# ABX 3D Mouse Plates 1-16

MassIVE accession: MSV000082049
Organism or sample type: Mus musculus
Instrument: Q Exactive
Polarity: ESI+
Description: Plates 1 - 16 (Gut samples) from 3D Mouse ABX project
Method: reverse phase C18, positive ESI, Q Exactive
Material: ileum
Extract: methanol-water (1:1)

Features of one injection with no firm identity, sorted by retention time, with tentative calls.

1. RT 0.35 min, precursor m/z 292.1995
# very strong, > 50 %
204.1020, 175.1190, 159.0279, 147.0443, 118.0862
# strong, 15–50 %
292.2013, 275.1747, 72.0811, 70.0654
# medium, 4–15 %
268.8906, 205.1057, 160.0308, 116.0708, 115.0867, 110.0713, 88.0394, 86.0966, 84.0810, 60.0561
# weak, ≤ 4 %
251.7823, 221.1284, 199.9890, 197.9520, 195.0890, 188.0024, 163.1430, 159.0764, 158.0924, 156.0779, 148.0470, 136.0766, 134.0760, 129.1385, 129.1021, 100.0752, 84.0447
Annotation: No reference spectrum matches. No formula scored well. By mass alone: 118.0862 C5H12NO2+, 116.0708 C5H10NO2+, 110.0713 C5H8N3+, 86.0966 C5H12N+, 84.0810 C5H10N+, 72.0811 C4H10N+, 70.0654 C4H8N+. Often a marker: 70.0654 (proline immonium); isomers are possible.

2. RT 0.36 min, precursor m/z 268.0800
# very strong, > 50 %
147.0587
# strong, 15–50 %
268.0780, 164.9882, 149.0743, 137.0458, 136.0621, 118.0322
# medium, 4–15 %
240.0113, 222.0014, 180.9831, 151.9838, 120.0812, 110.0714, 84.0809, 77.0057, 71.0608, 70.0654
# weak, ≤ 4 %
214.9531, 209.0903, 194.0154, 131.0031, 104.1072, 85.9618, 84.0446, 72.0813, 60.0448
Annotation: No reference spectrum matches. No formula scored well. By mass alone: 137.0458 C5H5N4O+, 136.0621 C5H6N5+, 110.0714 C5H8N3+, 84.0809 C5H10N+, 71.0608 C3H7N2+, 70.0654 C4H8N+. Often a marker: 136.0621 (protonated adenine); isomers are possible.

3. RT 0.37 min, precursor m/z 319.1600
# very strong, > 50 %
319.1608 [C12H23N4O6+ precursor], 70.0655 [C4H8N+]
# strong, 15–50 %
204.0980 [C7H14N3O4+], 116.0707 [C5H10NO2+], 110.0716 [C5H8N3+], 104.1073 [C5H14NO+], 86.0967 [C5H12N+], 84.0810 [C5H10N+]
# medium, 4–15 %
302.1336 [C12H20N3O6+ (NH3 lost)], 277.9193, 247.2836, 185.9594, 169.9867, 156.0772 [C6H10N3O2+], 129.1026 [C6H13N2O+], 127.9351, 125.0996, 120.0798, 104.0398, 84.0444 [C4H6NO+], 72.0812 [C4H10N+]
Annotation: Likely formula C12H22N4O6 ([M+H]+, ion C12H23N4O6+). Likely class: Carboxylic acids and derivatives.
Structure candidates for C12H22N4O6 [M+H]+, most likely first: 6% N=C(NCCCC(N)C(=O)O)NC(CCCC(=O)O)C(=O)O; 4% Imidazolone A, NC(CCCN=C1NC(=O)C(CC(O)C(O)CO)N1)C(=O)O; 90% something else

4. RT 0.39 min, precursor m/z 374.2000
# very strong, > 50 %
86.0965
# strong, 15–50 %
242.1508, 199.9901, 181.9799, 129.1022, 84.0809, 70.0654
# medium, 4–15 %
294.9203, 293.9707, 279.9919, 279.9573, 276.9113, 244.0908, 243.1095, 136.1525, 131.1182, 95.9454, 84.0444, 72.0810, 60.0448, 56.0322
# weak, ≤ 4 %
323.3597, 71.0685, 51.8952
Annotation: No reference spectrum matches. No formula scored well. By mass alone: 131.1182 C6H15N2O+, 129.1022 C6H13N2O+, 86.0965 C5H12N+, 84.0809 C5H10N+, 84.0444 C4H6NO+, 72.0810 C4H10N+, 70.0654 C4H8N+, 60.0448 C2H6NO+. Often a marker: 86.0965 (leucine or isoleucine immonium), 84.0809 (lysine or pipecolate immonium), 70.0654 (proline immonium); isomers are possible.

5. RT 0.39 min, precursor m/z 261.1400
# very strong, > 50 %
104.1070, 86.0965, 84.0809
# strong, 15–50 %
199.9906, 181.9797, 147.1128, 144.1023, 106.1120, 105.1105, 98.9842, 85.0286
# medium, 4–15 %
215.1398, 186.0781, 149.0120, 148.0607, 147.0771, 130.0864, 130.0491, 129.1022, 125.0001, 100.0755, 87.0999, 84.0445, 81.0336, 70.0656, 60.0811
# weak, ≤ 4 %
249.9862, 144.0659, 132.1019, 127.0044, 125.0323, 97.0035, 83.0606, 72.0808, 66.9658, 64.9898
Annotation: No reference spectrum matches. No formula scored well. By mass alone: 144.1023 C7H14NO2+, 130.0864 C6H12NO2+, 104.1070 C5H14NO+, 86.0965 C5H12N+, 84.0809 C5H10N+, 84.0445 C4H6NO+, 70.0656 C4H8N+, 60.0811 C3H10N+. Often a marker: 104.1070 (choline), 86.0965 (leucine or isoleucine immonium), 84.0809 (lysine or pipecolate immonium); isomers are possible.

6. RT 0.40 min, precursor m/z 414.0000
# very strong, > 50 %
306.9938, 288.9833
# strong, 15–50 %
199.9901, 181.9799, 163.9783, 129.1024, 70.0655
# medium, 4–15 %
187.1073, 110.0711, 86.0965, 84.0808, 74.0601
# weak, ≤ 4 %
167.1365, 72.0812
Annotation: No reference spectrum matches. No formula scored well. By mass alone: 129.1024 C6H13N2O+, 110.0711 C5H8N3+, 86.0965 C5H12N+, 84.0808 C5H10N+, 70.0655 C4H8N+. Often a marker: 70.0655 (proline immonium); isomers are possible.

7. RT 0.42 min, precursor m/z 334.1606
# very strong, > 50 %
203.0662 [C7H11N2O5+], 157.0609 [C6H9N2O3+], 86.0966 [C5H12N+]
# strong, 15–50 %
175.0714 [C6H11N2O4+], 132.1019 [C6H14NO2+], 129.1022 [C6H13N2O+], 115.0504 [C4H7N2O2+], 84.0810 [C5H10N+], 60.0449 [C2H6NO+]
# medium, 4–15 %
247.1294 [C10H19N2O5+ (C3H5NO2 lost)], 229.1192 [C10H17N2O4+], 201.1238 [C9H17N2O3+], 187.9570, 185.9597, 159.0768 [C6H11N2O3+], 148.0604 [C5H10NO4+], 141.0660 [C6H9N2O2+], 131.0812 [C5H11N2O2+], 110.0713 [C5H8N3+], 104.1071 [C5H14NO+], 102.0557 [C4H8NO2+], 98.9837, 88.0394 [C3H6NO2+], 84.0444 [C4H6NO+], 74.0604 [C3H8NO+], 72.0811 [C4H10N+], 70.0654 [C4H8N+], 67.0453, 58.9801
Annotation: [M+H]+ of C13H23N3O7; a weak lead is Ser-Asp-Leu, CC(C)CC(NC(=O)C(CC(=O)O)NC(=O)C(N)CO)C(=O)O or something close to it. Likely class: Polypeptides.
Structure candidates for C13H23N3O7 [M+H]+, most likely first: 23% Ser-Asp-Leu, CC(C)CC(NC(=O)C(CC(=O)O)NC(=O)C(N)CO)C(=O)O; 8% Ser-Asp-Ile, CCC(C)C(NC(=O)C(CC(=O)O)NC(=O)C(N)CO)C(=O)O; 69% something else

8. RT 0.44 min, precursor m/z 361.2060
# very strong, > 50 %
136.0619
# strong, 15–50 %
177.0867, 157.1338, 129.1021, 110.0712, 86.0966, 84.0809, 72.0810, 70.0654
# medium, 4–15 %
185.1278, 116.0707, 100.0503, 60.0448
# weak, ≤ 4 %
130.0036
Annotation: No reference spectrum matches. No formula scored well. By mass alone: 157.1338 C8H17N2O+, 136.0619 C5H6N5+, 129.1021 C6H13N2O+, 116.0707 C5H10NO2+, 110.0712 C5H8N3+, 86.0966 C5H12N+, 84.0809 C5H10N+, 72.0810 C4H10N+, 70.0654 C4H8N+, 60.0448 C2H6NO+. Often a marker: 136.0619 (protonated adenine), 110.0712 (histidine immonium), 86.0966 (leucine or isoleucine immonium); isomers are possible.

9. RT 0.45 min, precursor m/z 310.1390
# very strong, > 50 %
207.1130 [C11H15N2O2+], 120.0808 [C8H10N+]
# strong, 15–50 %
213.1234 [C10H17N2O3+ (C4H3NO2 lost)], 181.9796, 162.0919 [C10H12NO+], 84.0809 [C5H10N+], 70.0655 [C4H8N+]
# medium, 4–15 %
235.1068, 223.1086 [C11H15N2O3+ (C3H5NO2 lost)], 213.0010, 199.9905, 195.1136 [C10H15N2O2+], 185.9598, 165.0546 [C9H9O3+], 144.0806 [C10H10N+], 136.0756 [C8H10NO+], 126.0548 [C6H8NO2+], 116.0710 [C5H10NO2+], 98.0600 [C5H8NO+], 87.0553 [C3H7N2O+], 84.0447 [C4H6NO+], 60.0449 [C2H6NO+]
# weak, ≤ 4 %
246.1838, 243.0559, 208.1153, 129.1013, 122.0294, 70.0288
Annotation: [M+H]+ of C14H19N3O5; a weak lead is Ser-Phe-Gly, NC(CO)C(=O)NC(Cc1ccccc1)C(=O)NCC(=O)O or something close to it. Likely class: Polypeptides.
Structure candidates for C14H19N3O5 [M+H]+, most likely first: 70% Ser-Phe-Gly, NC(CO)C(=O)NC(Cc1ccccc1)C(=O)NCC(=O)O; 30% something else

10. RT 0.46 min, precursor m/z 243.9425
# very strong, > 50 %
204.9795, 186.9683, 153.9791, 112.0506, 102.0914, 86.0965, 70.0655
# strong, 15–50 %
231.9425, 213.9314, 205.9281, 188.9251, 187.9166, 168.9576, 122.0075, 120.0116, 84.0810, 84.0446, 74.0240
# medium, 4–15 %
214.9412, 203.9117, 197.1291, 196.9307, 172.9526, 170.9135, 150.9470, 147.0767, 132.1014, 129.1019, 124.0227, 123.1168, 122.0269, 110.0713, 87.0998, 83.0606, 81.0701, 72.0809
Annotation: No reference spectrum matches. No formula scored well. Mass differences fit CH2O to 213.9314.

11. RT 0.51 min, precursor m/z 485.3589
# very strong, > 50 %
110.0713, 102.0915 [C5H12NO+]
# strong, 15–50 %
485.3615 [C26H49N2O6+ precursor]
# medium, 4–15 %
302.1964 [C15H28NO5+], 251.1526, 223.1558, 128.1071 [C7H14NO+], 111.0746, 104.0608, 87.0424, 84.0810 [C5H10N+], 70.0654 [C4H8N+]
Annotation: Ion formula probably C26H49N2O6+. This scan alone may not settle the call.
Structure candidates for C26H48N2O6 [M+H]+, most likely first: 40% CC1(C)CC(OC(=O)CCC(=O)OC2CC(C)(C)N(CCO)C(C)(C)C2)CC(C)(C)N1CCO; 3% CCON1C(C)(C)CC(OC(=O)CCC(=O)OC2CC(C)(C)N(OCC)C(C)(C)C2)CC1(C)C; 57% something else

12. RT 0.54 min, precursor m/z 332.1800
# very strong, > 50 %
72.0811 [C4H10N+]
# strong, 15–50 %
215.1033 [C9H15N2O4+], 187.1082 [C8H15N2O3+], 86.0965 [C5H12N+]
# medium, 4–15 %
252.9200, 233.1134 [C9H17N2O5+ (C5H9NO lost)], 185.1653 [C10H21N2O+], 172.9523, 172.8251, 169.0973 [C8H13N2O2+], 129.1024 [C6H13N2O+], 118.0867 [C5H12NO2+], 111.0509, 84.0810 [C5H10N+], 71.0726, 70.0655 [C4H8N+], 60.0449 [C2H6NO+]
Annotation: [M+H]+ of C14H25N3O6; a weak lead is Val-Asp-Val, CC(C)C(N)C(=O)NC(CC(=O)O)C(=O)NC(C(=O)O)C(C)C or something close to it.
Structure candidates for C14H25N3O6 [M+H]+, most likely first: 60% Val-Asp-Val, CC(C)C(N)C(=O)NC(CC(=O)O)C(=O)NC(C(=O)O)C(C)C; 40% something else

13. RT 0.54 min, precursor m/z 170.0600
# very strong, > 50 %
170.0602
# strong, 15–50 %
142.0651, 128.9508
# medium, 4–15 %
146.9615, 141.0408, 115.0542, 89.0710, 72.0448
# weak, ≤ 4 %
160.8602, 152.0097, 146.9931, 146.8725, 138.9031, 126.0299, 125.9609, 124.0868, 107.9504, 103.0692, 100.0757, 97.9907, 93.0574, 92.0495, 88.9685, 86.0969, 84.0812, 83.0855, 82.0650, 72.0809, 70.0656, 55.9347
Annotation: Tentatively Indoleacrylic acid, O=C(O)C=Cc1c[nH]c2ccccc12 (C11H9NO2, [M+H-H2O]+).

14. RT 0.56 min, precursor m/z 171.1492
# very strong, > 50 %
171.1494 [C9H19N2O+ precursor], 89.0711 [C3H9N2O+ (C6H10 lost)], 72.0447 [C3H6NO+ (C6H13N lost)]
# strong, 15–50 %
148.9774, 83.0858 [C6H11+ (C3H8N2O lost)], 72.0811 [C4H10N+ (C5H9NO lost)]
# medium, 4–15 %
142.0655, 130.9667, 125.9610, 115.0543, 86.0967 [C5H12N+ (C4H7NO lost)], 55.0546 [C4H7+]
# weak, ≤ 4 %
149.0121, 143.0681, 116.0578, 107.9501, 92.0495, 89.9399, 84.0445
Annotation: Likely formula C9H18N2O ([M+H]+, ion C9H19N2O+).
Structure candidates for C9H18N2O [M+H]+, most likely first: 27% 3-Cyclohexyl-1,1-dimethylurea, CN(C)C(=O)NC1CCCCC1; 73% something else

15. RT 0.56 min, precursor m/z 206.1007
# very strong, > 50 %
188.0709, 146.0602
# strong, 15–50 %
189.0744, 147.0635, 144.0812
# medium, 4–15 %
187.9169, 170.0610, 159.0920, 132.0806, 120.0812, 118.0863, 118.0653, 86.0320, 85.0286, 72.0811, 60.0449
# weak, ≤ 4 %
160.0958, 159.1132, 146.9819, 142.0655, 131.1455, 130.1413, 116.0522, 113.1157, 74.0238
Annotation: Likely Tryptophan, NC(Cc1c[nH]c2ccccc12)C(=O)O (C11H12N2O2, [M+H]+). Likely class: Indoles and derivatives. The selected precursor is its M+1 isotope peak.
